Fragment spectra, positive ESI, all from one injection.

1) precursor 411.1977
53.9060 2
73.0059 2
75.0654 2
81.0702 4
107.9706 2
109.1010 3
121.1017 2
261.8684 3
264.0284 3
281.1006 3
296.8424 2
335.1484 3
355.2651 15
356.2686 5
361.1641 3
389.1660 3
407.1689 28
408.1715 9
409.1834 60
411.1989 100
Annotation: By mass alone: 109.1010 C8H13+, 81.0702 C6H9+. Formula: undetermined. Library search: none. RT 5.1 min.

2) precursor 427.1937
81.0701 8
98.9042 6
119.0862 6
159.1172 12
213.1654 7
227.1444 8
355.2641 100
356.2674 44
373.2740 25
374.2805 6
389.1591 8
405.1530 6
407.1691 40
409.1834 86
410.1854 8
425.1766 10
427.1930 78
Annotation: Neutral losses: H2O to 409.1834. By mass alone: 159.1172 C12H15+, 119.0862 C9H11+, 81.0701 C6H9+. Formula: undetermined. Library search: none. RT 5.2 min.

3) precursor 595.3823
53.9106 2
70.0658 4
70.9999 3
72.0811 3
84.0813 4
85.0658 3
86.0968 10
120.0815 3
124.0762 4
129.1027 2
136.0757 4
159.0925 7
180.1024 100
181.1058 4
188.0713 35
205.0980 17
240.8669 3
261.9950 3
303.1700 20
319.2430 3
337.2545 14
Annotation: By mass alone: 159.0925 C10H11N2+, 86.0968 C5H12N+. Formula: undetermined. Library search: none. RT 5.2 min.

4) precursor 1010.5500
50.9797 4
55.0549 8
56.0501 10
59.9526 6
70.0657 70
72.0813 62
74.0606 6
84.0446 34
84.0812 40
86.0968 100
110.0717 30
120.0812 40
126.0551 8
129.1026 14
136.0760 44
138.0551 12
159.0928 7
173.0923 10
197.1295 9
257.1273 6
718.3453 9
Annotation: By mass alone: 136.0760 C8H10NO+, 120.0812 C8H10N+, 86.0968 C5H12N+, 72.0813 C4H10N+, 70.0657 C4H8N+. Formula: undetermined. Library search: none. RT 5.2 min.

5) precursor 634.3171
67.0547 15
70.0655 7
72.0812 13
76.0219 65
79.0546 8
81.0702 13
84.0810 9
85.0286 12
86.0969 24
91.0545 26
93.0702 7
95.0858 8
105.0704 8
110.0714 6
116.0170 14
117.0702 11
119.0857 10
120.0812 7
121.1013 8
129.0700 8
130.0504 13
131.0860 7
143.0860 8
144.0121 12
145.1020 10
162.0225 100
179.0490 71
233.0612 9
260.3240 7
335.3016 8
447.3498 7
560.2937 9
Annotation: [M+H]+ of C32H47N3O8S; a weak lead is CCCCCCCCCC=CC=CC=C(C=CC=CC=CC(=O)O)NC(CCC(=O)NC(CS)C(=O)NCC(=O)O)C(=O)O or something close to it. Class: Carboxylic acids and derivatives. Estimated probability 0.51. RT 5.5 min.
Chance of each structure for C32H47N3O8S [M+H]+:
  CCCCCCC(CCC=CC=CC=CC=CC=CC=CC(=O)O)NC(CCC(=O)NC(CS)C(=O)NCC(=O)O)C(=O)O, p=0.07
  CCCCCCCCCC=CC=CC=C(C=CC=CC=CC(=O)O)NC(CCC(=O)NC(CS)C(=O)NCC(=O)O)C(=O)O, p=0.06
  CCCCCCC(CCC=CC=CC=CC=CC=CC=CC(=O)O)N(CC(=O)O)C(=O)C(CS)NC(=O)CCC(N)C(=O)O, p=0.05
  CCCCCCCCCC=CC=CC=C(C=CC=CC=CC(=O)O)N(CC(=O)O)C(=O)C(CS)NC(=O)CCC(N)C(=O)O, p=0.03
  not listed, p=0.79

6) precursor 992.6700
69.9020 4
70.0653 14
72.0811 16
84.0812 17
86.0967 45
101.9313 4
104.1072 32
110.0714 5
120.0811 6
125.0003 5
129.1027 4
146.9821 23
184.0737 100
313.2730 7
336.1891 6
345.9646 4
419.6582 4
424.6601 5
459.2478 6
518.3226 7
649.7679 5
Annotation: By mass alone: 104.1072 C5H14NO+, 86.0967 C5H12N+, 84.0812 C5H10N+, 72.0811 C4H10N+, 70.0653 C4H8N+. Formula: undetermined. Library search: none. RT 6.2 min.

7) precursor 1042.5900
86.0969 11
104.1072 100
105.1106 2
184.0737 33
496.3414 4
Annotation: By mass alone: 104.1072 C5H14NO+, 86.0969 C5H12N+. Formula: undetermined. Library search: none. RT 6.3 min.

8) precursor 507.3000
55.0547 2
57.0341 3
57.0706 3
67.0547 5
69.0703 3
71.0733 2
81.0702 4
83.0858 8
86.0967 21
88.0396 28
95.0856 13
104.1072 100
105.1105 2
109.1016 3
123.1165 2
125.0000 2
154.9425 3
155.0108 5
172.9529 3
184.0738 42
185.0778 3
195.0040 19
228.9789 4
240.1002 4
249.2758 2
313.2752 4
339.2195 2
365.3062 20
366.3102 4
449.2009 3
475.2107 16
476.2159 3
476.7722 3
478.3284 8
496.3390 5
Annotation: By mass alone: 104.1072 C5H14NO+, 95.0856 C7H11+, 88.0396 C3H6NO2+, 86.0967 C5H12N+, 83.0858 C6H11+. Formula: undetermined. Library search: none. RT 6.4 min.

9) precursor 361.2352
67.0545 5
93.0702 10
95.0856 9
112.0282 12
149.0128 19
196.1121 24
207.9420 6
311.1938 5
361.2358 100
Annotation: Tentative composition C20H34NaO4+. This scan alone may not settle the call. RT 7.1 min.

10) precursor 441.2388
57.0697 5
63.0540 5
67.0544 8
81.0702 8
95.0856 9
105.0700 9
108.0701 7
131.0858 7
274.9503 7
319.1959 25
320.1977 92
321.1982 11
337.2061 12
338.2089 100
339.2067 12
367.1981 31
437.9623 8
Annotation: By mass alone: 131.0858 C10H11+, 105.0700 C8H9+, 95.0856 C7H11+, 81.0702 C6H9+, 67.0544 C5H7+. Formula: undetermined. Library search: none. RT 7.3 min.

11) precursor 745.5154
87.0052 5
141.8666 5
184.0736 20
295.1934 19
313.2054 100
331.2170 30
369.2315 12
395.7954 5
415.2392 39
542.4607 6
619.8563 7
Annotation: Formula candidates: C46H69N2O6+ 0.09. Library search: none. RT 7.7 min.

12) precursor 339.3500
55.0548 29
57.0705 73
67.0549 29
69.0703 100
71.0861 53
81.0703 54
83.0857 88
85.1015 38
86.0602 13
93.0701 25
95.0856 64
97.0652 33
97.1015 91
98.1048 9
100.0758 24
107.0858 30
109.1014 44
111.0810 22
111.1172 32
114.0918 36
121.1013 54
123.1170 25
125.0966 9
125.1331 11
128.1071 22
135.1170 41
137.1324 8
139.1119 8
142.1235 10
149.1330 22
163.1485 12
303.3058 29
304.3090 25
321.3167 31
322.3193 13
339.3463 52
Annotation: By mass alone: 97.1015 C7H13+, 95.0856 C7H11+, 83.0857 C6H11+, 69.0703 C5H9+, 57.0705 C4H9+. Formula: undetermined. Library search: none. RT 9.0 min.

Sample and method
Source: Mus musculus
MS platform: Q Exactive
Extract: methanol-water (1:1)
Method: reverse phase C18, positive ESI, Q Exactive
Dataset: ABX 3D Mouse Plates 1-16
